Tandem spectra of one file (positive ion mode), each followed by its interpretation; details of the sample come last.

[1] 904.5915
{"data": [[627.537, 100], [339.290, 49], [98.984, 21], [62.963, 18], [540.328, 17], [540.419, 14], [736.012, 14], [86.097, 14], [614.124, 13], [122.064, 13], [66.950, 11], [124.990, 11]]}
Best ion formula, uncertain: C47H87NO13P+. (p = 0.80).
Peak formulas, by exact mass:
- 98.984 H4O4P+
- 339.290 C21H39O3+
- 540.328 C25H51NO9P+
- 540.419 C31H59NO4P+
- 627.537 C41H71O4+

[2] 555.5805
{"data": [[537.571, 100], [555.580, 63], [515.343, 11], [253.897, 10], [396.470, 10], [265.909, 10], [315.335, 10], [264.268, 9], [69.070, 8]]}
Ranked ion formulas (unconfirmed): C35H75N2O2+ 0.48. Precursor loses H2O to 537.571. By mass alone: 69.070 C5H9+.

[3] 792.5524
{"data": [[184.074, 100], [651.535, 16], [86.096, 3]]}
Best ion formula, uncertain: C43H80NNaO8P+. This ion alone may not settle the call. (p = 0.79).

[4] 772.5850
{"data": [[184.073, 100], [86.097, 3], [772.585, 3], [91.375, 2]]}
Likely formula C43H82NO8P ([M+H]+, ion C43H83NO8P+). Class: Glycerophospholipids. (p = 0.96).
Peak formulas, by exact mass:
- 184.073 C5H15NO4P+
- 772.585 C43H83NO8P+ precursor

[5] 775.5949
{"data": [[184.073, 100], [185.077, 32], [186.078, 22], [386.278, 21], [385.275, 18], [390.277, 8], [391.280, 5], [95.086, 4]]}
Best ion formula, uncertain: C42H84N2O8P+. This ion alone may not settle the call. (p = 0.53).
Peak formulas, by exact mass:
- 95.086 C7H11+
- 184.073 C5H15NO4P+
- 385.275 C25H37O3+
- 390.277 C20H41NO4P+

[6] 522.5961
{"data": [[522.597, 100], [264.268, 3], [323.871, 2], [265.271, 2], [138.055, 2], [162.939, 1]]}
Best ion formula, uncertain: C36H76N+.

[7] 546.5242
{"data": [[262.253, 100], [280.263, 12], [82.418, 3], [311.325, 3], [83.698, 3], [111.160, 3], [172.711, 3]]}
Tentatively the lipid Cer 36:2;O2 (C36H69NO3, [M+H-H2O]+). (p = 0.64).
Peak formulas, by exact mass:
- 262.253 C18H32N+
- 280.263 C18H34NO+

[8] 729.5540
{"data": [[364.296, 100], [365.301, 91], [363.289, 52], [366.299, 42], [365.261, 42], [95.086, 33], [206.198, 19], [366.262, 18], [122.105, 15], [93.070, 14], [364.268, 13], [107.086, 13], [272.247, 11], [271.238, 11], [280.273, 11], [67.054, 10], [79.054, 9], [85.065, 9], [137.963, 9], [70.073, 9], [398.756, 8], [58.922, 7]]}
By mass alone: 107.086 C8H11+, 95.086 C7H11+, 93.070 C7H9+, 85.065 C5H9O+, 79.054 C6H7+, 67.054 C5H7+.

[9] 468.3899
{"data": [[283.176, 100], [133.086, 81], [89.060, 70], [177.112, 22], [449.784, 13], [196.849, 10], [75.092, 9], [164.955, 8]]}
Likely formula C24H50O7 ([M+NH4]+, ion C24H54NO7+). Class: Organooxygen compounds. (p = 0.87).
Ranked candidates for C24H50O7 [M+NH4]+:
- 0.15 Hexaethylene glycol monododecyl ether, CCCCCCCCCCCCOCCOCCOCCOCCOCCOCCO
- 0.05 CCCCCCCCCCC(C)OCCOCCOCCOCCOCCOCCO (in silico)
- 0.04 CCCCCCCC(CCCC)OCCOCCOCCOCCOCCOCCO
- 0.76 none of these
Peak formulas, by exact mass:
- 283.176 C12H27O7+

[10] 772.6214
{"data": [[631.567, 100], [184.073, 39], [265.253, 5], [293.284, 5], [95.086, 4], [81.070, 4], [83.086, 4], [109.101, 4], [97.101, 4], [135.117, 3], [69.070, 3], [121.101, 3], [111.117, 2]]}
Likely the lipid PC O-36:2 (C44H86NO7P, [M+H]+). A better scan would help confirm this. (p = 0.88).
Peak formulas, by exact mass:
- 95.086 C7H11+
- 184.073 C5H15NO4P+
- 265.253 C18H33O+
- 293.284 C20H37O+
- 631.567 C41H75O4+

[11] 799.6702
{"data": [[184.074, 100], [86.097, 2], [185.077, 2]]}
Lipid SM 41:2;O2 (C46H91N2O6P, [M+H]+); chains and positions are not fixed. (p = 0.99).
Peak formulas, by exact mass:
- 184.074 C5H15NO4P+

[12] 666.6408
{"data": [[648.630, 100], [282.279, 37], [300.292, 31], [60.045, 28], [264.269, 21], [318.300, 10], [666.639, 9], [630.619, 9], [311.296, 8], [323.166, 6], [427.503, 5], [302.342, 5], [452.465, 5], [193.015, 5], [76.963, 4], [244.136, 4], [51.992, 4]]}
Tentatively the lipid Cer 42:1;O3 (C42H83NO4, [M+H]+). (p = 0.55).
Peak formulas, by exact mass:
- 60.045 C2H6NO+
- 264.269 C18H34N+
- 282.279 C18H36NO+
- 318.300 C18H40NO3+
- 630.619 C42H80NO2+ loss of 2 H2O
- 648.630 C42H82NO3+ loss of H2O
- 666.639 C42H84NO4+ precursor

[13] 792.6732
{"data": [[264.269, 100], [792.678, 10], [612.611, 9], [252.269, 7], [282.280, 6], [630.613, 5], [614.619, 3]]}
Likely the lipid HexCer 42:2;O2 (C48H91NO8, [M+H-H2O]+). (p = 0.82).
Peak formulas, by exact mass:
- 252.269 C17H34N+
- 264.269 C18H34N+
- 282.280 C18H36NO+
- 612.611 C42H78NO+
- 792.678 C48H90NO7+ precursor

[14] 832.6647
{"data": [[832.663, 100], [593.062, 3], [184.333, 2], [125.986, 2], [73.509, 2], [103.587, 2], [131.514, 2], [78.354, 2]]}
Composition C48H91NNaO8+; not identified further. This ion alone may not settle the call.

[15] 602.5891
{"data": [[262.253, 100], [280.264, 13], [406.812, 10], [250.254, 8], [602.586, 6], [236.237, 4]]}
Tentatively the lipid Cer 40:2;O2 (C40H77NO3, [M+H-H2O]+). (p = 0.66).
Peak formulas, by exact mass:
- 236.237 C16H30N+
- 250.254 C17H32N+
- 262.253 C18H32N+
- 280.264 C18H34NO+
- 602.586 C40H76NO2+ precursor

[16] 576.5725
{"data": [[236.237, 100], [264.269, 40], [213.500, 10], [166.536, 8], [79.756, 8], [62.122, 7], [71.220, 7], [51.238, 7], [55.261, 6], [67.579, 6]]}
Composition C38H74NO2+; not identified further. Class: Sphingolipids. (p = 0.97).
Peak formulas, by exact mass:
- 236.237 C16H30N+
- 264.269 C18H34N+

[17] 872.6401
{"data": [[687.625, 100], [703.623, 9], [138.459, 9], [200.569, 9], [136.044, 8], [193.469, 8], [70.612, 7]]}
Best ion formula, uncertain: C48H91NO10P+.

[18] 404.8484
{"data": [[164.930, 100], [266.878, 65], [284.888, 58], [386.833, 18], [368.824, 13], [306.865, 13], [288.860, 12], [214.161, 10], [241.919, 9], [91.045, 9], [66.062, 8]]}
Likely inorganic or metal-containing ion. (p = 0.80).

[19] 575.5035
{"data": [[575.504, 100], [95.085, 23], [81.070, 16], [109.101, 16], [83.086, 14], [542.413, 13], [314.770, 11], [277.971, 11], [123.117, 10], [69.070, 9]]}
Best ion formula, uncertain: C37H67O4+.
Peak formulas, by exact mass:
- 69.070 C5H9+
- 81.070 C6H9+
- 83.086 C6H11+
- 95.085 C7H11+
- 109.101 C8H13+
- 123.117 C9H15+
- 575.504 C37H67O4+ precursor

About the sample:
Sample origin: Homo sapiens
Mass spectrometer: Thermo Q Exactive Orbitrap
Extract: butanol-methanol (1:1)
Method: positive polarity, reversed-phase C18
Strain: LNCaP AI
Material: LNCaP AI cells
This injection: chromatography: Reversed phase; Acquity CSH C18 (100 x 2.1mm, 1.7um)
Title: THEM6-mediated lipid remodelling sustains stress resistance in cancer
